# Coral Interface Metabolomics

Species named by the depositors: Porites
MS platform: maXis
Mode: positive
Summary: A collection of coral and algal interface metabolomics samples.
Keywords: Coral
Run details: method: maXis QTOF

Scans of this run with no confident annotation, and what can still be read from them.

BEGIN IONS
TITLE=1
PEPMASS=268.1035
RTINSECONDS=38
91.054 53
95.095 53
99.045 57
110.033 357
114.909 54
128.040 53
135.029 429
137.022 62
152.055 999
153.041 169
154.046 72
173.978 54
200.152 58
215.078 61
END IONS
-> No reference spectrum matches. No formula scored well. Low-mass fragments fit 99.045 C5H7O2+, 91.054 C7H7+.

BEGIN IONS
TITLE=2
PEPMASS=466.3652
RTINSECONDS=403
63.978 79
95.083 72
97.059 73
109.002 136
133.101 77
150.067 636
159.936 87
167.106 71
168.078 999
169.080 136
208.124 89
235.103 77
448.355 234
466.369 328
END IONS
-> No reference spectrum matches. Formula candidates: C24H53NO5P+, score 0.41. Precursor loses H2O to 448.355. Low-mass fragments fit 133.101 C10H13+.

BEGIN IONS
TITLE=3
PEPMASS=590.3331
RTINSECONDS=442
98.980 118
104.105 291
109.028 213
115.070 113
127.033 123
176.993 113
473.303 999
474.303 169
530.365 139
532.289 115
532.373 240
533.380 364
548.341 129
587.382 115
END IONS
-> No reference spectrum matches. No formula scored well.

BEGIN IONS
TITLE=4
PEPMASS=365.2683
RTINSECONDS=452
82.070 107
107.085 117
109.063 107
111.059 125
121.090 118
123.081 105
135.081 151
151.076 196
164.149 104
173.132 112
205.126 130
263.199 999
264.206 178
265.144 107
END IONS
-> Peaks explained: 151.076 C9H11O2+, 135.081 C9H11O+, 107.085 C8H11+. Ion formula probably C22H37O4+.

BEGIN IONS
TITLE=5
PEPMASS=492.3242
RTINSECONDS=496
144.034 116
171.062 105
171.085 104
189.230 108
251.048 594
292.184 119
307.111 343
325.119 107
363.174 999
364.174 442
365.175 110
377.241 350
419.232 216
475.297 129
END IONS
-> Ion formula probably C30H42N3O3+. A better scan would help confirm this. Some main peaks are unassigned, so the spectrum may be mixed.

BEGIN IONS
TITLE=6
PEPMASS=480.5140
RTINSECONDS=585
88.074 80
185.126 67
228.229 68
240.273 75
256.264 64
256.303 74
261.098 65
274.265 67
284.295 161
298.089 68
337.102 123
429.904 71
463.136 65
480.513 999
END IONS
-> Ion formula probably C32H66NO+.

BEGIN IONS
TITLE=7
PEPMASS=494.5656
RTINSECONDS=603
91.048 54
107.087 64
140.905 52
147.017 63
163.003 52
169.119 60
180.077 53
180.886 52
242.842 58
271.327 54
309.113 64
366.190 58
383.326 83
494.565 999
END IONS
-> Ion formula probably C34H72N+.

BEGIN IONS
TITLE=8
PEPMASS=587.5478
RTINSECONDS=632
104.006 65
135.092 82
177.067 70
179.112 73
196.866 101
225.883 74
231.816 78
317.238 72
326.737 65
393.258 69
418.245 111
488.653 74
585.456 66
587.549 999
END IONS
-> Ion formula probably C36H72N2NaO2+. Another ion of the same compound would help confirm this.

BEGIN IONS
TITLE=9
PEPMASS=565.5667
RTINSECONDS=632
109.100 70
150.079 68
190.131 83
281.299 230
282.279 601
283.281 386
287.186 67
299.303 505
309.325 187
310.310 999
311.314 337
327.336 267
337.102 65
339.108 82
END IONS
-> C36H73N2O2+; most likely C36H72N2O2 as [M+H]+. No structure assigned.
Possible structures for C36H72N2O2 [M+H]+ (probability): N-[2-(hexadecanoylamino)ethyl]octadecanamide, CCCCCCCCCCCCCCCCCC(=O)NCCNC(=O)CCCCCCCCCCCCCCC, p=31% | N-[4-(hexadecanoylamino)butyl]hexadecanamide, CCCCCCCCCCCCCCCC(=O)NCCCCNC(=O)CCCCCCCCCCCCCCC, p=15% | something else, p=54%

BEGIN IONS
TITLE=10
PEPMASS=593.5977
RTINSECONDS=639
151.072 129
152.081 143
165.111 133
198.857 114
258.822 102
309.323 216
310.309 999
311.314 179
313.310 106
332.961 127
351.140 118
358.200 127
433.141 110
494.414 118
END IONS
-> Main product ions: 313.310 C20H41O2+, 310.309 C20H40NO+. Ion formula probably C38H77N2O2+. Some main peaks are unassigned, so the spectrum may be mixed.

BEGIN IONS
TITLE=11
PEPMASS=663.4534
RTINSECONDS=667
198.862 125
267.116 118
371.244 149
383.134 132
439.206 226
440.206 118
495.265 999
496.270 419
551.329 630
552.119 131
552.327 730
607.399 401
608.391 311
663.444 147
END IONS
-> Tentatively Tris(2,4-di-tert-butylphenyl)phosphate, CC(C)(C)c1ccc(OP(=O)(Oc2ccc(C(C)(C)C)cc2C(C)(C)C)Oc2ccc(C(C)(C)C)cc2C(C)(C)C)c(C(C)(C)C)c1 (C42H63O4P, [M+H]+). Some main peaks are unassigned, so the spectrum may be mixed.

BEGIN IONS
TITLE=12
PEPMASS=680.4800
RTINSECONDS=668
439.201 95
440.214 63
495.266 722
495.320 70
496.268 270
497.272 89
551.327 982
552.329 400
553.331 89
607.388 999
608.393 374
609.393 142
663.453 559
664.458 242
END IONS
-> Fragment formulas: 663.453 C42H64O4P+, 607.388 C38H56O4P+, 551.327 C34H48O4P+, 495.266 C30H40O4P+. [M+NH4]+ of C42H63O4P, probably Tris(2,4-di-tert-butylphenyl)phosphate, CC(C)(C)c1ccc(OP(=O)(Oc2ccc(C(C)(C)C)cc2C(C)(C)C)Oc2ccc(C(C)(C)C)cc2C(C)(C)C)c(C(C)(C)C)c1. Class: Organic phosphoric acids and derivatives.
Possible structures for C42H63O4P [M+NH4]+ (probability): Tris(2,4-di-tert-butylphenyl)phosphate, CC(C)(C)c1ccc(OP(=O)(Oc2ccc(C(C)(C)C)cc2C(C)(C)C)Oc2ccc(C(C)(C)C)cc2C(C)(C)C)c(C(C)(C)C)c1, p=82% | something else, p=18%

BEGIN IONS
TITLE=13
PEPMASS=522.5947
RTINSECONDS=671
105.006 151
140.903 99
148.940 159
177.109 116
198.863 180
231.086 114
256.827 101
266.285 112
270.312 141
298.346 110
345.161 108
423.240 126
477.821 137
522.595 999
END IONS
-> Ion formula probably C36H76N+. A better scan would help confirm this. Some main peaks are unassigned, so the spectrum may be mixed.

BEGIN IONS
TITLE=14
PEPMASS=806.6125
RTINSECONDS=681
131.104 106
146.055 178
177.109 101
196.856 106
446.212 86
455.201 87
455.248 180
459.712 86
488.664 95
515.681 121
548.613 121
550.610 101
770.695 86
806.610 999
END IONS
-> Ion formula probably C45H85NNaO9+. Another ion of the same compound would help confirm this.

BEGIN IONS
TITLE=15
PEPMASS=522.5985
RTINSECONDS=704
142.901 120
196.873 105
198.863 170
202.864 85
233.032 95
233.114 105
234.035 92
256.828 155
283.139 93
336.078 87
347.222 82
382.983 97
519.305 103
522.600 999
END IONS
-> Ion formula probably C36H76N+. A better scan would help confirm this.

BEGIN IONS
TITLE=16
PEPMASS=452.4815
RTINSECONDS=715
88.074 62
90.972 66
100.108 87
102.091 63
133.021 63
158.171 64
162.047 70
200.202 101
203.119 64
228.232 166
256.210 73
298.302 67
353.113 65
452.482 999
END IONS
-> Ion formula probably C30H62NO+.

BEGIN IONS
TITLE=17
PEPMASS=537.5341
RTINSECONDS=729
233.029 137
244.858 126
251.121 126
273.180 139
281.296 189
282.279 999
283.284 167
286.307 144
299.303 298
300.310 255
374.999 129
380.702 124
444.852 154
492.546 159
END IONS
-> Ion formula probably C34H69N2O2+. Some main peaks are unassigned, so the spectrum may be mixed.

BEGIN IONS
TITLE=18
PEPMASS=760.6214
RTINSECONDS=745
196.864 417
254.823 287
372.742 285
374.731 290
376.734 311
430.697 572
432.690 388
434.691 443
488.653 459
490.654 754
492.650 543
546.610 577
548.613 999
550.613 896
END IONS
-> Ion formula probably C43H87NO7P+. A better scan would help confirm this. Some main peaks are unassigned, so the spectrum may be mixed.

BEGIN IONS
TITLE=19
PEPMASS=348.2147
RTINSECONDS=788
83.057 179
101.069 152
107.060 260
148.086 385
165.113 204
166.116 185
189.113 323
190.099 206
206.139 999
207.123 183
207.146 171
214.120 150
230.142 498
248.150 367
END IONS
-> Ion formula probably C20H30NO4+. A better scan would help confirm this. Some main peaks are unassigned, so the spectrum may be mixed.
